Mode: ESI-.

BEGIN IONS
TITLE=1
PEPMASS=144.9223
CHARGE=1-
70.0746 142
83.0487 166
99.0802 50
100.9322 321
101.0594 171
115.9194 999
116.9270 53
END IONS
Likely inorganic or metal-containing ion. (p = 0.80). RT = 1751 s Collision energy 21.5.

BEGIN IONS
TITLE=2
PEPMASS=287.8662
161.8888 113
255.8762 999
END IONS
Likely inorganic or metal-containing ion. A better scan would help confirm this. (p = 0.78). RT = 1751 s Collision energy 21.5.

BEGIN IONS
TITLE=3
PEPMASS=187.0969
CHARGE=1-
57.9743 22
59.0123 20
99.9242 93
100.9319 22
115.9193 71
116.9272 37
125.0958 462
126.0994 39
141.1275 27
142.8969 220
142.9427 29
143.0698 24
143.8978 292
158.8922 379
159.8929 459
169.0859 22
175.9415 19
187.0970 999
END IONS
Likely inorganic or metal-containing ion. A better scan would help confirm this. (p = 0.78). RT = 1751 s Collision energy 21.5.

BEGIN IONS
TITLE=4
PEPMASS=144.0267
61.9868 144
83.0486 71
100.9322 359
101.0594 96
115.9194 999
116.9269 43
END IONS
Likely inorganic or metal-containing ion. (p = 0.80). RT = 1752 s Collision energy 21.5.

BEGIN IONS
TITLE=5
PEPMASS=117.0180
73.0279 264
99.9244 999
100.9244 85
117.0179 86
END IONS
Likely inorganic or metal-containing ion. (p = 0.80) The spectrum may be mixed. RT = 1752 s Collision energy 21.5.

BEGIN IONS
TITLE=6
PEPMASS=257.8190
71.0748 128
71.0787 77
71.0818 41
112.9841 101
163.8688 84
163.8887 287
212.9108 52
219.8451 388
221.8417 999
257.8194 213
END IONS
Likely inorganic or metal-containing ion. (p = 0.80). RT = 1752 s Collision energy 21.5.

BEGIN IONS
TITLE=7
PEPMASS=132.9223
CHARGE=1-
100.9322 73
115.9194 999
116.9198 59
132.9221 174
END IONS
Likely inorganic or metal-containing ion. A better scan would help confirm this. (p = 0.78). RT = 1752 s Collision energy 21.5.

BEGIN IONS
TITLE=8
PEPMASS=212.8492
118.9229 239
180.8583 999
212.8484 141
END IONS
Likely inorganic or metal-containing ion. (p = 0.80) The spectrum may be mixed. RT = 1752 s Collision energy 21.5.

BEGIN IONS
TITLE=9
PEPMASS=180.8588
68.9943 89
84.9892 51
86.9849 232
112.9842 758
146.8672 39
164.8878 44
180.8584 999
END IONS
Likely inorganic or metal-containing ion. (p = 0.80) The spectrum may be mixed. RT = 1753 s Collision energy 21.5.

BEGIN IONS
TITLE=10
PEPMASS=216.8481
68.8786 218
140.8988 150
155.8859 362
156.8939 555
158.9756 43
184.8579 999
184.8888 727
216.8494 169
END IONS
Likely inorganic or metal-containing ion. (p = 0.80) The spectrum may be mixed. RT = 1753 s Collision energy 21.5.

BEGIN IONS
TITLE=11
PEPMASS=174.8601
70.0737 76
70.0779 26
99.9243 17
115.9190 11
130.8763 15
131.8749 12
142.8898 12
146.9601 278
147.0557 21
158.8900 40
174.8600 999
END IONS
Likely inorganic or metal-containing ion. A better scan would help confirm this. (p = 0.78) The spectrum may be mixed. RT = 1755 s Collision energy 21.5.

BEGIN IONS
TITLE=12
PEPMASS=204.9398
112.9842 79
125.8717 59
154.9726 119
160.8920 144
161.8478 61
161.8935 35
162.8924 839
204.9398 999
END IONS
Likely inorganic or metal-containing ion. (p = 0.80). RT = 1755 s Collision energy 21.5.

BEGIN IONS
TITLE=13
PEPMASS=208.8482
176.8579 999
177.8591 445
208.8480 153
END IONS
Likely inorganic or metal-containing ion. (p = 0.80). RT = 1756 s Collision energy 21.5.

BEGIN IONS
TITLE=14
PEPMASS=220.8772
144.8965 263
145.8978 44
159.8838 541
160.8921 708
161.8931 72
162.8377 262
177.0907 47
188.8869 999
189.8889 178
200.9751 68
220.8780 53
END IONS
Likely inorganic or metal-containing ion. (p = 0.80). RT = 1756 s Collision energy 21.5.

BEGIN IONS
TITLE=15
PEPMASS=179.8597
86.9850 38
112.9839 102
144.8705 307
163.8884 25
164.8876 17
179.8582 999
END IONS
Likely inorganic or metal-containing ion. (p = 0.80) The spectrum may be mixed. RT = 1757 s Collision energy 21.5.

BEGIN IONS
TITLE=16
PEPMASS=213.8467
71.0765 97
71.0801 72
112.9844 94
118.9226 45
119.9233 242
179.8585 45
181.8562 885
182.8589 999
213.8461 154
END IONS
Likely inorganic or metal-containing ion. (p = 0.80). RT = 1757 s Collision energy 21.5.

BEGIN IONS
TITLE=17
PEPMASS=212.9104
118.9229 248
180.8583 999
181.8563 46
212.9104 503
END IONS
Likely inorganic or metal-containing ion. (p = 0.80) The spectrum may be mixed. RT = 1757 s Collision energy 21.5.

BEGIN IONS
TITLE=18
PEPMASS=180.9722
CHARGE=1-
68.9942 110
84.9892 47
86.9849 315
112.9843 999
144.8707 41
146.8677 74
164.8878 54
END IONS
Likely inorganic or metal-containing ion. (p = 0.80). RT = 1757 s Collision energy 21.5.

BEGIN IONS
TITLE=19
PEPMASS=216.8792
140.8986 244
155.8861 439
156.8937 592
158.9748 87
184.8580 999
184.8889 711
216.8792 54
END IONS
Likely inorganic or metal-containing ion. (p = 0.80). RT = 1758 s Collision energy 21.5.

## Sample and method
Organism or sample type: Solanum lycopersicum
MS platform: Thermo Q Exactive Plus Orbitrap
Study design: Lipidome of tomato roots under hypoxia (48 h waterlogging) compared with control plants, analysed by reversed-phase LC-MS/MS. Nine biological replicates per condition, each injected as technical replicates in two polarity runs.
Material: roots
Strain: Moneymaker
Extract: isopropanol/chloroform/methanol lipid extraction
Treatment: hypoxia (48 h waterlogging)
Method: C30 reversed phase, negative mode
Title: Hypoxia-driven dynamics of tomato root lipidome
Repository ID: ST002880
